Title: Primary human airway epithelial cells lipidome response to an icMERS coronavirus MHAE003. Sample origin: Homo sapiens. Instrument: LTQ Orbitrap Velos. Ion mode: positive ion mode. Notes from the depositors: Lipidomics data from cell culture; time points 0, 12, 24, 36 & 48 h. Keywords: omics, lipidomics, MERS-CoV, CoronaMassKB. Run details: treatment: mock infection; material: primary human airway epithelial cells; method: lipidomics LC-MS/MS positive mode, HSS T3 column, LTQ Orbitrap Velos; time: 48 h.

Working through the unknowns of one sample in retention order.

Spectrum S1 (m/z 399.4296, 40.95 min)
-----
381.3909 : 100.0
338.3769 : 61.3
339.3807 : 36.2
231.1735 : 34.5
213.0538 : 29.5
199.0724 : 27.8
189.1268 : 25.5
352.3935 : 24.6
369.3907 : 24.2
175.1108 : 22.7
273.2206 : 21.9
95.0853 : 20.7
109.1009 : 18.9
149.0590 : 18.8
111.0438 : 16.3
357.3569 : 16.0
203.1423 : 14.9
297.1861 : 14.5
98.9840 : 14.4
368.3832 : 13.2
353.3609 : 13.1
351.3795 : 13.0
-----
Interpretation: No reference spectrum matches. Formula: undetermined. Low-mass fragments fit 109.1009 C8H13+, 95.0853 C7H11+.

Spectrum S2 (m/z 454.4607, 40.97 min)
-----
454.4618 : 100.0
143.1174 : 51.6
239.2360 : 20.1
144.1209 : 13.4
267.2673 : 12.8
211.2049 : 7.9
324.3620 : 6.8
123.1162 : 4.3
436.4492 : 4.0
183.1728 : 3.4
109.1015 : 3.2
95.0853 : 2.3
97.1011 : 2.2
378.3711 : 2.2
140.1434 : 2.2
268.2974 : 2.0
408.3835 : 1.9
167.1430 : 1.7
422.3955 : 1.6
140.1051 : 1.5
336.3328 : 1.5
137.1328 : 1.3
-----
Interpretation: Tentative composition C29H60NO2+. A better scan would help confirm this.

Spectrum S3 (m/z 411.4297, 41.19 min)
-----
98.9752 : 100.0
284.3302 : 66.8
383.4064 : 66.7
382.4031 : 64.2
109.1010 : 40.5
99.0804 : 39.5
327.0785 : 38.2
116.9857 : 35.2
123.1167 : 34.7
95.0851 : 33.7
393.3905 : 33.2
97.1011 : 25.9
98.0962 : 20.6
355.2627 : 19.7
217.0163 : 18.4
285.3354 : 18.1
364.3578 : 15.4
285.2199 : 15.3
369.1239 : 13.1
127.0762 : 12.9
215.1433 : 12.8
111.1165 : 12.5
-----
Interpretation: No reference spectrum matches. Formula: undetermined. Low-mass fragments fit 123.1167 C9H15+, 111.1165 C8H15+, 109.1010 C8H13+, 98.0962 C6H12N+, 97.1011 C7H13+, 95.0851 C7H11+.

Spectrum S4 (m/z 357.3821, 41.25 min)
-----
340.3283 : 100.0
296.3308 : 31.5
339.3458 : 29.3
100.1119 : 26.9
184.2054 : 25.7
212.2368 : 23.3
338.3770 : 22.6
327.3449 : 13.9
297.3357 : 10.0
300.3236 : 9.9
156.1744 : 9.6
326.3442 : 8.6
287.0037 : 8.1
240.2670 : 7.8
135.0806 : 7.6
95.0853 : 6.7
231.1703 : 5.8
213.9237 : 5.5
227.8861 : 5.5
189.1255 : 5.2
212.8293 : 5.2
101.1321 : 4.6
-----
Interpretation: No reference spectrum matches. Formula: undetermined. Low-mass fragments fit 156.1744 C10H22N+, 135.0806 C9H11O+, 100.1119 C6H14N+, 95.0853 C7H11+.

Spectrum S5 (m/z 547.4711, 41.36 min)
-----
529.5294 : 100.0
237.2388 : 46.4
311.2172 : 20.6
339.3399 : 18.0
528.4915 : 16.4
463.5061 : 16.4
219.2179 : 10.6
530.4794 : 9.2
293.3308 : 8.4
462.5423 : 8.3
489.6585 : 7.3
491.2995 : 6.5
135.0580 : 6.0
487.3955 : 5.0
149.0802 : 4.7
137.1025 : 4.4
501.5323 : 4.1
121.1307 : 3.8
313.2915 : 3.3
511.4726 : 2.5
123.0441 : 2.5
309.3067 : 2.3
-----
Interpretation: The ion is C35H63O4+. A better scan would help confirm this. Much of the strong signal is not assigned to this ion.

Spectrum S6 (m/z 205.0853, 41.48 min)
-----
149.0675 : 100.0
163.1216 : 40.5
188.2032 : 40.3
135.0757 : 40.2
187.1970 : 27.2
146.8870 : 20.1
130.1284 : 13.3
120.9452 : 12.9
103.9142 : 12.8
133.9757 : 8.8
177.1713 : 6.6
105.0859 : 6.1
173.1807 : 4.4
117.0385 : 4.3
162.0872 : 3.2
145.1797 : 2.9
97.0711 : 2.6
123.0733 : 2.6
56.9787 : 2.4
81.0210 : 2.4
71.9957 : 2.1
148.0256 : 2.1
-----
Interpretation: Tentative composition C12H13O3+. A better scan would help confirm this. Much of the strong signal is not assigned to this ion.

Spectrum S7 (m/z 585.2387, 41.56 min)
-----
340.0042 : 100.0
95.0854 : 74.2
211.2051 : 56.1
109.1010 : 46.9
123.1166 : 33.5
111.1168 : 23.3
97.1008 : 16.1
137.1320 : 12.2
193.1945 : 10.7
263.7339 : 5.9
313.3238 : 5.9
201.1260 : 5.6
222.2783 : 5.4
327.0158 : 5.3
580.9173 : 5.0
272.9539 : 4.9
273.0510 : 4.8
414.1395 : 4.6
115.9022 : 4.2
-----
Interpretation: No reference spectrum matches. Formula candidates: C28H38N2NaO10+ 0.16. Low-mass fragments fit 137.1320 C10H17+, 123.1166 C9H15+, 111.1168 C8H15+, 109.1010 C8H13+, 97.1008 C7H13+, 95.0854 C7H11+.

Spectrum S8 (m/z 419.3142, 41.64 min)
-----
149.0229 : 100.0 "C8H5O3+"
149.0597 : 10.8 "C9H9O2+"
117.0696 : 6.9 "C9H9+"
123.1166 : 5.5 "C9H15+"
109.1008 : 4.3 "C8H13+"
401.3866 : 2.9
97.1011 : 2.5
95.0851 : 2.5
167.0323 : 2.3
-----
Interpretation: Ion C26H43O4+, likely [M+H]+ of C26H42O4; structure open. Likely class: Benzene and substituted derivatives. Estimated probability 0.78.
Chance of each structure for C26H42O4 [M+H]+: Diisononyl phthalate, CC(C)CCCCCCOC(=O)c1ccccc1C(=O)OCCCCCCC(C)C (0.13); Octyl decyl phthalate, CCCCCCCCCCOC(=O)c1ccccc1C(=O)OCCCCCCCC (0.06); Dinonyl phthalate, CCCCCCCCCOC(=O)c1ccccc1C(=O)OCCCCCCCCC (0.05); bis(2-ethylheptyl) benzene-1,2-dicarboxylate, CCCCCC(CC)COC(=O)c1ccccc1C(=O)OCC(CC)CCCCC (0.04); 1-O-dodecyl 2-O-(4-methylpentyl) benzene-1,2-dicarboxylate, CCCCCCCCCCCCOC(=O)c1ccccc1C(=O)OCCCC(C)C (0.04); not listed (0.68)

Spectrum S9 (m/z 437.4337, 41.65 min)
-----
109.1011 : 100.0 "C8H13+"
111.1168 : 77.1 "C8H15+"
123.1167 : 70.8 "C9H15+"
97.1011 : 69.3 "C7H13+"
151.1479 : 61.5 "C11H19+"
137.1322 : 49.0 "C10H17+"
95.0855 : 47.4 "C7H11+"
125.1324 : 31.1 "C9H17+"
165.1633 : 20.6 "C12H21+"
191.1790 : 19.0 "C14H23+"
127.1115 : 18.8 "C8H15O+"
149.1323 : 17.3 "C11H17+"
381.2909 : 15.5
193.1947 : 11.4 "C14H25+"
179.1791 : 11.0 "C13H23+"
139.1479 : 7.3 "C10H19+"
177.1635 : 6.3 "C13H21+"
233.2256 : 5.9 "C17H29+"
121.1010 : 5.8 "C9H13+"
135.1165 : 5.8 "C10H15+"
163.1479 : 5.6 "C12H19+"
207.2107 : 5.5 "C15H27+"
-----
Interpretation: Ion C29H57O2+, likely [M+H]+ of C29H56O2; structure open. Estimated probability 0.86.

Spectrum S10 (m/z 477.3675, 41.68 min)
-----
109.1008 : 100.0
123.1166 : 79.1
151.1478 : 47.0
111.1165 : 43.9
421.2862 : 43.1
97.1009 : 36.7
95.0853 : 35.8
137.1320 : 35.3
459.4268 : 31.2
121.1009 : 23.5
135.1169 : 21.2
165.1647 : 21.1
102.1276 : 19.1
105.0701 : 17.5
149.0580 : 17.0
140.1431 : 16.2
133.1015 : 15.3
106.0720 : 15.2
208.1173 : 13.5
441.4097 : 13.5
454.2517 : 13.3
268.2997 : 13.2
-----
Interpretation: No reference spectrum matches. Formula candidates: C28H49N2O4+ 0.18. Low-mass fragments fit 151.1478 C11H19+, 140.1431 C9H18N+, 137.1320 C10H17+, 135.1169 C10H15+, 133.1015 C10H13+, 123.1166 C9H15+, 121.1009 C9H13+, 111.1165 C8H15+, 109.1008 C8H13+, 105.0701 C8H9+, 102.1276 C6H16N+, 97.1009 C7H13+, 95.0853 C7H11+.

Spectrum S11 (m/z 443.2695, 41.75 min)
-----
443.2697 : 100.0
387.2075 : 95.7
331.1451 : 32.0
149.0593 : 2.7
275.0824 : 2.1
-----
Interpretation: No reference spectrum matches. Formula candidates: C28H40ClO2+ 0.09. Losses from the precursor: C4H8 to 387.2075.

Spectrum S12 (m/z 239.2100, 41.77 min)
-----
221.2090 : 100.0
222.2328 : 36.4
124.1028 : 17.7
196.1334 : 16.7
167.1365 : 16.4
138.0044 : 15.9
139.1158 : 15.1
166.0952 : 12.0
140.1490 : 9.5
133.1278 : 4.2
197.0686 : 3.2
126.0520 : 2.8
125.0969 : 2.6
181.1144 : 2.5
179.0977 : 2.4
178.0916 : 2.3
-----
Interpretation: The ion is C14H27N2O+. A better scan would help confirm this. Much of the strong signal is not assigned to this ion.

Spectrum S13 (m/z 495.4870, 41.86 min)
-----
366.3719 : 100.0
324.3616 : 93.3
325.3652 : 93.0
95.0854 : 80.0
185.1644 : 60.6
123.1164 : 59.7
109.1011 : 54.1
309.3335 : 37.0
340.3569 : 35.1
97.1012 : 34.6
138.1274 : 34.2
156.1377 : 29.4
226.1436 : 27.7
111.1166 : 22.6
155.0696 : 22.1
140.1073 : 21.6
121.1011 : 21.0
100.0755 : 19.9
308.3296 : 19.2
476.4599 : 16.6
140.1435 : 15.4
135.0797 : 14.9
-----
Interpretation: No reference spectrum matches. Formula: undetermined. Low-mass fragments fit 140.1435 C9H18N+, 140.1073 C8H14NO+, 138.1274 C9H16N+, 123.1164 C9H15+, 121.1011 C9H13+, 111.1166 C8H15+, 109.1011 C8H13+, 97.1012 C7H13+, 95.0854 C7H11+.

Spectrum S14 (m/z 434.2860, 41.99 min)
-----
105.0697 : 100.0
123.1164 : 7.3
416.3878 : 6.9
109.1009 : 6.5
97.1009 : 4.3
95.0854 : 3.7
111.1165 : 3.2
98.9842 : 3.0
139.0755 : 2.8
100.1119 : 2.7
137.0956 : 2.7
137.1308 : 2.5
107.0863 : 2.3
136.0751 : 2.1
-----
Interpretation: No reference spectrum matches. Formula candidates: C25H40NO5+ 0.17. Low-mass fragments fit 123.1164 C9H15+, 109.1009 C8H13+, 105.0697 C8H9+.

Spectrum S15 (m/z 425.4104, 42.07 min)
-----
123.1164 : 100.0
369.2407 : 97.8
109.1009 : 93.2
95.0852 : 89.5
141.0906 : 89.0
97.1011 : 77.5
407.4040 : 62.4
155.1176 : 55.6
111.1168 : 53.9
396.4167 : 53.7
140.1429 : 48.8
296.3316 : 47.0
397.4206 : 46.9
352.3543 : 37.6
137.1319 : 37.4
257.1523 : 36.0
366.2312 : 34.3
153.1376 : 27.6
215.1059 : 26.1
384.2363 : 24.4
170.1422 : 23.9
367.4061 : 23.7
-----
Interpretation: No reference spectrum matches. Formula: undetermined. Low-mass fragments fit 153.1376 C9H17N2+, 140.1429 C9H18N+, 137.1319 C10H17+, 123.1164 C9H15+, 111.1168 C8H15+, 109.1009 C8H13+, 97.1011 C7H13+, 95.0852 C7H11+.

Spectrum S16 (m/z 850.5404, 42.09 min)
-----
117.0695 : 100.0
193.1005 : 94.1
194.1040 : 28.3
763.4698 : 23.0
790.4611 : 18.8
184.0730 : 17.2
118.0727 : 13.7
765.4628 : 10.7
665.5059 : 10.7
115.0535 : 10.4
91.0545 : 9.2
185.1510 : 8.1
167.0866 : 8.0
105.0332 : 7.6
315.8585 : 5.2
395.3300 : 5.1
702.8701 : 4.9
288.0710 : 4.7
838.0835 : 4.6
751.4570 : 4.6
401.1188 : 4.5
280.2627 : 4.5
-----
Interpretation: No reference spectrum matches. Formula: undetermined. Low-mass fragments fit 117.0695 C9H9+, 115.0535 C9H7+, 91.0545 C7H7+.

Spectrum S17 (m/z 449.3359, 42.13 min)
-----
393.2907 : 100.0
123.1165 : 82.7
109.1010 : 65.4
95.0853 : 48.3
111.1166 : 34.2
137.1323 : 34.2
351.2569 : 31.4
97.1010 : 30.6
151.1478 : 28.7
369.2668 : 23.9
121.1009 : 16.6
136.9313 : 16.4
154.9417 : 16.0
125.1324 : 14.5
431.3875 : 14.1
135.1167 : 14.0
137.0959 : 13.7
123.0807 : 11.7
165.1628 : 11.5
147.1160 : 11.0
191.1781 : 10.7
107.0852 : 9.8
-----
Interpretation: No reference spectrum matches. Formula candidates: C26H45N2O4+ 0.53; C24H50O5P+ 0.09. The first would be C26H44N2O4 as [M+H]+. Under C26H45N2O4+: main product ions: 191.1781 C14H23+, 165.1628 C12H21+, 151.1478 C11H19+, 147.1160 C11H15+, 137.1323 C10H17+, 137.0959 C9H13O+, 135.1167 C10H15+, 125.1324 C9H17+, 123.1165 C9H15+, 123.0807 C8H11O+, 121.1009 C9H13+, 111.1166 C8H15+, 109.1010 C8H13+, 107.0852 C8H11+, 97.1010 C7H13+, 95.0853 C7H11+.

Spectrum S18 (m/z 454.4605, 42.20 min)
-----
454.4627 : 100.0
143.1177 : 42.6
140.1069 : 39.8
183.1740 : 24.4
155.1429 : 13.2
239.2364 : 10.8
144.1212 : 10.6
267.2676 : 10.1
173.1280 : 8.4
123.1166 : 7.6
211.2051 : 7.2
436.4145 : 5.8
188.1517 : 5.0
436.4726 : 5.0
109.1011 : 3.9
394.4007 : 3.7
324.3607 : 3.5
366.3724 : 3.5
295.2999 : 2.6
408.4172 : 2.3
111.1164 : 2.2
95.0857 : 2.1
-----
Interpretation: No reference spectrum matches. Formula: undetermined. Low-mass fragments fit 123.1166 C9H15+, 111.1164 C8H15+, 109.1011 C8H13+.

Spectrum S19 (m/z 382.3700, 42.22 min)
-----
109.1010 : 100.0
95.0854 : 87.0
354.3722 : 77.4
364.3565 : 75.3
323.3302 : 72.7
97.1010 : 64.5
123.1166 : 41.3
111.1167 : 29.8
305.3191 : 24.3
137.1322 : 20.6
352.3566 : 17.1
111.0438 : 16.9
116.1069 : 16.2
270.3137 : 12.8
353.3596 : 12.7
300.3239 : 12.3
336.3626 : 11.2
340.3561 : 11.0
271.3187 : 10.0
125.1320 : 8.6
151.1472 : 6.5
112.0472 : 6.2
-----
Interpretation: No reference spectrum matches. Formula: undetermined. Low-mass fragments fit 151.1472 C11H19+, 137.1322 C10H17+, 125.1320 C9H17+, 123.1166 C9H15+, 111.1167 C8H15+, 109.1010 C8H13+, 97.1010 C7H13+, 95.0854 C7H11+.

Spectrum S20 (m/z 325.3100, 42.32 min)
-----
95.0853 : 100.0 "C7H11+"
97.1010 : 80.9 "C7H13+"
109.1010 : 76.4 "C8H13+"
123.1165 : 58.8 "C9H15+"
111.1166 : 51.4 "C8H15+"
289.2874 : 44.6 "C21H37+"
149.1317 : 34.0 "C11H17+"
135.1162 : 34.0 "C10H15+"
137.1317 : 27.2 "C10H17+"
121.1013 : 23.9 "C9H13+"
105.0333 : 22.7
307.2939 : 21.7
139.1109 : 21.2 "C9H15O+"
111.0800 : 18.9 "C7H11O+"
93.0695 : 18.8 "C7H9+"
99.0797 : 17.6 "C6H11O+"
307.2615 : 17.5
163.1484 : 16.2 "C12H19+"
100.0752 : 16.1
97.0645 : 15.1 "C6H9O+"
107.0849 : 14.7 "C8H11+"
143.1080 : 13.8
-----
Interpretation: Ion C21H41O2+, likely [M+H]+ of C21H40O2; structure open. Estimated probability 0.85.

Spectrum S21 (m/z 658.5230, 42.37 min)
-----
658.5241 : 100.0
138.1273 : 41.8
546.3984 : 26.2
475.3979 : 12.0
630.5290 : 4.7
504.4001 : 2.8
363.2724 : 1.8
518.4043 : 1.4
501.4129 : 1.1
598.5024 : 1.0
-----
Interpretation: Reads as inorganic or metal-containing ion. A better scan would help confirm this. Estimated probability 0.65.

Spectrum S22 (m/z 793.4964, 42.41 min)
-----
337.2727 : 100.0
457.2310 : 90.3
120.9658 : 48.2
359.2545 : 26.0 "C21H36NaO3+"
311.2571 : 23.1 "C19H35O3+"
363.2885 : 18.9
483.2463 : 18.9
431.2158 : 16.1
195.0023 : 8.7 "C3H9NaO6P+"
385.2702 : 8.5
184.0727 : 4.5
336.0647 : 3.7
333.2392 : 3.3
439.2204 : 3.1
95.0853 : 3.0
-----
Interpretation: Tentative composition C42H75NaO10P+.
